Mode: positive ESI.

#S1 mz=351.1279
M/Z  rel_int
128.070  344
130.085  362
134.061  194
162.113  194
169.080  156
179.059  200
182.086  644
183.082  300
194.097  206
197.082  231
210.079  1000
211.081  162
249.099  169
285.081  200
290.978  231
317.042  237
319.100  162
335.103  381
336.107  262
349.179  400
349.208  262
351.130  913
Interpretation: Neutral losses: CH4O to 319.100. RT = 153 s

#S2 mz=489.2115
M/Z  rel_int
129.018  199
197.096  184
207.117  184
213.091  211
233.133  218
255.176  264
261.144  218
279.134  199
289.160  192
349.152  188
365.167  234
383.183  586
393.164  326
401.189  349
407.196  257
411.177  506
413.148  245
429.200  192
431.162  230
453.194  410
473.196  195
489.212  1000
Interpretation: Best ion formula, uncertain: C26H33O9+. A better scan would help confirm this. RT = 185 s

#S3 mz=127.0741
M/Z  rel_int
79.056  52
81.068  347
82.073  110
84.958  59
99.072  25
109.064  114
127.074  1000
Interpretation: Neutral losses: H2O to 109.064, CH2O2 to 81.068. RT = 197 s

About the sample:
Source: Homo sapiens
Instrument: maXis
Preparation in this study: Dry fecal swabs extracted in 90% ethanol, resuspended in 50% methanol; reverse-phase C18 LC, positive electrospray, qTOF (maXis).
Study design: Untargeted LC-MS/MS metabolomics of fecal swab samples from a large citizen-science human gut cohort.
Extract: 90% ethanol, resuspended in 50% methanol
Material: feces
Clinical group: healthy
Title: AmericanGut3K dataset
Tags: Fecal
